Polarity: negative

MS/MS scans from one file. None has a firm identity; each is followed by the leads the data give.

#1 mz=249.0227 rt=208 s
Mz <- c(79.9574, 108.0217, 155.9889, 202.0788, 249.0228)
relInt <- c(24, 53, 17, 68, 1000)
[M-H]- of C12H10O4S, probably Bisphenol S, O=S(=O)(c1ccc(O)cc1)c1ccc(O)cc1.
Annotated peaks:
- 108.0217 = C6H4O2-•
- 155.9889 = C6H4O3S-•
- 249.0228 = C12H9O4S- (precursor)
Structure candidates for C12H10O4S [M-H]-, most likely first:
- 0.78 Bisphenol S, O=S(=O)(c1ccc(O)cc1)c1ccc(O)cc1
- 0.07 2,4 Bisphenol S, O=S(=O)(c1ccc(O)cc1)c1ccccc1O
- 0.15 other

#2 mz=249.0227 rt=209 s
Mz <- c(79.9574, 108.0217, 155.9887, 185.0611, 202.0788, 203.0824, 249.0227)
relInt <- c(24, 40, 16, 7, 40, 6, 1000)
[M-H]- of C12H10O4S, probably Bisphenol S, O=S(=O)(c1ccc(O)cc1)c1ccc(O)cc1. Class: Benzene and substituted derivatives.
Annotated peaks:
- 108.0217 = C6H4O2-•
- 155.9887 = C6H4O3S-•
- 185.0611 = C12H9O2- (loss of O2S)
- 249.0227 = C12H9O4S- (precursor)
Structure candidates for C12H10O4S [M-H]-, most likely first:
- 0.78 Bisphenol S, O=S(=O)(c1ccc(O)cc1)c1ccc(O)cc1
- 0.07 2,4 Bisphenol S, O=S(=O)(c1ccc(O)cc1)c1ccccc1O
- 0.15 other

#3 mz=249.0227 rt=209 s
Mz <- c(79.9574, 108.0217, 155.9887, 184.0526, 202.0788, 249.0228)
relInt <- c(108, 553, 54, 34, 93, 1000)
[M-H]- of C12H10O4S, probably Bisphenol S, O=S(=O)(c1ccc(O)cc1)c1ccc(O)cc1. Class: Benzene and substituted derivatives.
Annotated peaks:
- 108.0217 = C6H4O2-•
- 249.0228 = C12H9O4S- (precursor)
Structure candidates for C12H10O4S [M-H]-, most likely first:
- 0.77 Bisphenol S, O=S(=O)(c1ccc(O)cc1)c1ccc(O)cc1
- 0.07 2,4 Bisphenol S, O=S(=O)(c1ccc(O)cc1)c1ccccc1O
- 0.16 other

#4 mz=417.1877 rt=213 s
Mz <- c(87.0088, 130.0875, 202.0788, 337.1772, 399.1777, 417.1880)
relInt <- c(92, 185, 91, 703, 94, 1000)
Precursor loses H2O to 399.1777. Candidate ion formulas, none certain: C18H29N2O9- 0.90. If right, neutral C18H30N2O9, [M-H]-. Assuming C18H29N2O9-: fragment formulas: 399.1777 C18H27N2O8-, 337.1772 C17H25N2O5-, 130.0875 C6H12NO2-, 87.0088 C3H3O3-.

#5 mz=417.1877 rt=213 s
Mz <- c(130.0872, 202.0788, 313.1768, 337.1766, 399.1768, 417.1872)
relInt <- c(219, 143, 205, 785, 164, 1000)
Precursor loses H2O to 399.1768. Candidate ion formulas, none certain: C18H29N2O9- 0.90. If right, neutral C18H30N2O9, [M-H]-. Assuming C18H29N2O9-: fragments: 399.1768 C18H27N2O8-, 337.1766 C17H25N2O5-, 313.1768 C15H25N2O5-, 130.0872 C6H12NO2-.

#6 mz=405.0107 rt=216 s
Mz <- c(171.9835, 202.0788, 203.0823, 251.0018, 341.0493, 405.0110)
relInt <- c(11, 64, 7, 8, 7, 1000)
Ion formula probably C18H13O7S2-.
Annotated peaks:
- 171.9835 = C6H4O4S-•
- 251.0018 = C11H7O5S- (loss of C7H6O2S)
- 341.0493 = C18H13O5S- (loss of O2S)
- 405.0110 = C18H13O7S2- (precursor)
Structure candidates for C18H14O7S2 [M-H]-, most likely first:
- 0.10 O=S(=O)(O)c1ccc(Oc2ccc(S(=O)(=O)c3ccc(O)cc3)cc2)cc1 (in silico)
- 0.04 O=S(=O)(O)c1ccc(OS(=O)(=O)c2ccc(Oc3ccccc3)cc2)cc1 (in silico)
- 0.86 other

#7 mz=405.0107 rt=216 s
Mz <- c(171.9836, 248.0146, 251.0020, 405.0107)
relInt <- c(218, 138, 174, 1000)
C18H13O7S2-; most likely C18H14O7S2 as [M-H]-. No structure assigned. Class: Benzene and substituted derivatives. This scan alone may not settle the call.
Annotated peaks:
- 171.9836 = C6H4O4S-•
- 248.0146 = C12H8O4S-•
- 251.0020 = C11H7O5S- (loss of C7H6O2S)
- 405.0107 = C18H13O7S2- (precursor)
Structure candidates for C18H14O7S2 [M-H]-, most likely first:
- 0.16 2,4-bis[(4-hydroxyphenyl)sulfonyl]phenol, O=S(=O)(c1ccc(O)cc1)c1ccc(O)c(S(=O)(=O)c2ccc(O)cc2)c1
- 0.12 O=S(=O)(O)c1ccc(Oc2ccc(S(=O)(=O)c3ccc(O)cc3)cc2)cc1 (in silico)
- 0.07 O=S(=O)(Oc1ccc(S(=O)(=O)c2ccc(O)cc2)cc1)c1ccc(O)cc1
- 0.65 other

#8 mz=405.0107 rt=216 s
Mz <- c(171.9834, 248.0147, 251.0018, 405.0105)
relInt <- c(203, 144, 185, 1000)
C18H13O7S2-; most likely C18H14O7S2 as [M-H]-. No structure assigned. Class: Benzene and substituted derivatives. This scan alone may not settle the call.
Annotated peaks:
- 171.9834 = C6H4O4S-•
- 248.0147 = C12H8O4S-•
- 251.0018 = C11H7O5S- (loss of C7H6O2S)
- 405.0105 = C18H13O7S2- (precursor)
Structure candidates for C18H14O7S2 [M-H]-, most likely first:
- 0.16 2,4-bis[(4-hydroxyphenyl)sulfonyl]phenol, O=S(=O)(c1ccc(O)cc1)c1ccc(O)c(S(=O)(=O)c2ccc(O)cc2)c1
- 0.12 O=S(=O)(O)c1ccc(Oc2ccc(S(=O)(=O)c3ccc(O)cc3)cc2)cc1 (in silico)
- 0.07 O=S(=O)(Oc1ccc(S(=O)(=O)c2ccc(O)cc2)cc1)c1ccc(O)cc1
- 0.65 other

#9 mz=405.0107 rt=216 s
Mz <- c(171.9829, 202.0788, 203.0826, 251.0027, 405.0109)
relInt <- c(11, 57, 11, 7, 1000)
Ion formula probably C18H13O7S2-.
Annotated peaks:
- 171.9829 = C6H4O4S-•
- 251.0027 = C11H7O5S- (loss of C7H6O2S)
- 405.0109 = C18H13O7S2- (precursor)
Structure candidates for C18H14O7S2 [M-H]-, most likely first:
- 0.10 O=S(=O)(O)c1ccc(Oc2ccc(S(=O)(=O)c3ccc(O)cc3)cc2)cc1 (in silico)
- 0.04 O=S(=O)(O)c1ccc(OS(=O)(=O)c2ccc(Oc3ccccc3)cc2)cc1 (in silico)
- 0.86 other

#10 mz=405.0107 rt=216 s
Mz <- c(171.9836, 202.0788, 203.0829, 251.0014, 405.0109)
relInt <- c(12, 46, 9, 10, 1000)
Ion formula probably C18H13O7S2-.
Annotated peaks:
- 171.9836 = C6H4O4S-•
- 251.0014 = C11H7O5S- (loss of C7H6O2S)
- 405.0109 = C18H13O7S2- (precursor)
Structure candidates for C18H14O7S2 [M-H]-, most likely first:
- 0.10 O=S(=O)(O)c1ccc(Oc2ccc(S(=O)(=O)c3ccc(O)cc3)cc2)cc1 (in silico)
- 0.04 O=S(=O)(O)c1ccc(OS(=O)(=O)c2ccc(Oc3ccccc3)cc2)cc1 (in silico)
- 0.86 other

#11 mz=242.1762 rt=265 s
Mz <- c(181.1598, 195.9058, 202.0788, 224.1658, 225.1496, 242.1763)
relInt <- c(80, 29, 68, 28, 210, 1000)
C13H24NO3-; most likely C13H25NO3 as [M-H]-. No structure assigned.
Annotated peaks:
- 181.1598 = C12H21O- (loss of CH3NO2)
- 224.1658 = C13H22NO2- (loss of H2O)
- 225.1496 = C13H21O3- (loss of NH3)
- 242.1763 = C13H24NO3- (precursor)
Structure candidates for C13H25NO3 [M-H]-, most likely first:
- 0.11 2-amino-4-oxotridecanoic acid, CCCCCCCCCC(=O)CC(N)C(=O)O
- 0.07 2-amino-8-oxotridecanoic acid, CCCCCC(=O)CCCCCC(N)C(=O)O
- 0.82 other

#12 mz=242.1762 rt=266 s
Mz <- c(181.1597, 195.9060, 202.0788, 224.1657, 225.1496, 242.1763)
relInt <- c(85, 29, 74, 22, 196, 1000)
C13H24NO3-; most likely C13H25NO3 as [M-H]-. No structure assigned.
Annotated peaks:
- 181.1597 = C12H21O- (loss of CH3NO2)
- 224.1657 = C13H22NO2- (loss of H2O)
- 225.1496 = C13H21O3- (loss of NH3)
- 242.1763 = C13H24NO3- (precursor)
Structure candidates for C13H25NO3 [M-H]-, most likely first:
- 0.11 2-amino-4-oxotridecanoic acid, CCCCCCCCCC(=O)CC(N)C(=O)O
- 0.05 2-amino-8-oxotridecanoic acid, CCCCCC(=O)CCCCCC(N)C(=O)O
- 0.84 other

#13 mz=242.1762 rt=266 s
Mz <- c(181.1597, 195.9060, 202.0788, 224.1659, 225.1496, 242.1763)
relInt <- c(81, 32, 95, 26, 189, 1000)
C13H24NO3-; most likely C13H25NO3 as [M-H]-. No structure assigned.
Annotated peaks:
- 181.1597 = C12H21O- (loss of CH3NO2)
- 224.1659 = C13H22NO2- (loss of H2O)
- 225.1496 = C13H21O3- (loss of NH3)
- 242.1763 = C13H24NO3- (precursor)
Structure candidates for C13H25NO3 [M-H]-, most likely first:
- 0.11 2-amino-4-oxotridecanoic acid, CCCCCCCCCC(=O)CC(N)C(=O)O
- 0.04 2-amino-8-oxotridecanoic acid, CCCCCC(=O)CCCCCC(N)C(=O)O
- 0.85 other

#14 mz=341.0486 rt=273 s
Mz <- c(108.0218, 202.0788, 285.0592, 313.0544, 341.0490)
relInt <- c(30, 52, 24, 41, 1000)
C18H13O5S-; most likely C18H14O5S as [M-H]-. No structure assigned. This scan alone may not settle the call.
Annotated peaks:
- 108.0218 = C6H4O2-•
- 285.0592 = C16H13O3S- (loss of C2O2)
- 313.0544 = C17H13O4S- (loss of CO)
- 341.0490 = C18H13O5S- (precursor)
Structure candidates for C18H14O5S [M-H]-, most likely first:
- 0.32 4-[4-(4-hydroxyphenyl)sulfonylphenoxy]phenol, O=S(=O)(c1ccc(O)cc1)c1ccc(Oc2ccc(O)cc2)cc1
- 0.68 other

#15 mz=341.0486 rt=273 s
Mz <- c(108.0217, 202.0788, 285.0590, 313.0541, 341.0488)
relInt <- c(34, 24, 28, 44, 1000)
C18H13O5S-; most likely C18H14O5S as [M-H]-. No structure assigned. This scan alone may not settle the call.
Annotated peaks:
- 108.0217 = C6H4O2-•
- 285.0590 = C16H13O3S- (loss of C2O2)
- 313.0541 = C17H13O4S- (loss of CO)
- 341.0488 = C18H13O5S- (precursor)
Structure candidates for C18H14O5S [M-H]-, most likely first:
- 0.32 4-[4-(4-hydroxyphenyl)sulfonylphenoxy]phenol, O=S(=O)(c1ccc(O)cc1)c1ccc(Oc2ccc(O)cc2)cc1
- 0.68 other

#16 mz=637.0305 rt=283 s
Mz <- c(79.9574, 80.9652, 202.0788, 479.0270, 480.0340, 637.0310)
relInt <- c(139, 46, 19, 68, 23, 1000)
Likely inorganic or metal-containing ion. This scan alone may not settle the call.

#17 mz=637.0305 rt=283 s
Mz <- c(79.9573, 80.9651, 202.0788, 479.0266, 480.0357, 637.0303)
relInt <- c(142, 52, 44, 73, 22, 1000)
Likely inorganic or metal-containing ion. This scan alone may not settle the call.

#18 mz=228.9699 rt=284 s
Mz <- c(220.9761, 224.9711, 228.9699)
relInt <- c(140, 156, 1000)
Ion formula C8H7BrNO2-; adduct and structure open. What was isolated is the M+1 isotope of that ion.

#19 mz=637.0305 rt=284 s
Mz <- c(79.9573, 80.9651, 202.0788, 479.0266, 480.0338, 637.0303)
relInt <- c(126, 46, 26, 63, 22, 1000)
Likely inorganic or metal-containing ion. This scan alone may not settle the call.

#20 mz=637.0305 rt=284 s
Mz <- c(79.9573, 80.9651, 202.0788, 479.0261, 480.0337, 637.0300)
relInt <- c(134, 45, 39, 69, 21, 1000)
Likely inorganic or metal-containing ion. This scan alone may not settle the call.

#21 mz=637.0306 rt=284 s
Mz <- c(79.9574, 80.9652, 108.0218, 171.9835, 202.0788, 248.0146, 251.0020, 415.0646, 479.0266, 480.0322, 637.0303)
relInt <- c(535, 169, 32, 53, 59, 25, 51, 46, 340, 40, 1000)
Likely inorganic or metal-containing ion. This scan alone may not settle the call.

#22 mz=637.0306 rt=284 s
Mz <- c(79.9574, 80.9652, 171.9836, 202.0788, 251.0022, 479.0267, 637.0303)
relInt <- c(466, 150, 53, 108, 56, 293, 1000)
Likely inorganic or metal-containing ion. This scan alone may not settle the call.

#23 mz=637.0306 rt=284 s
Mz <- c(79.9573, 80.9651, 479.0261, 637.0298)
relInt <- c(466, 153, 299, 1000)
Likely inorganic or metal-containing ion. This scan alone may not settle the call.

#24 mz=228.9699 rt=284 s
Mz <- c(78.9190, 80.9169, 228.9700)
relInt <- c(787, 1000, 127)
Ion formula C8H7BrNO2-; adduct and structure open. What was isolated is the M+1 isotope of that ion.

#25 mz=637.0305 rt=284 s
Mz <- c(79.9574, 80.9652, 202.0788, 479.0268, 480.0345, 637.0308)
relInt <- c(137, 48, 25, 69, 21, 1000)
Likely inorganic or metal-containing ion. This scan alone may not settle the call.
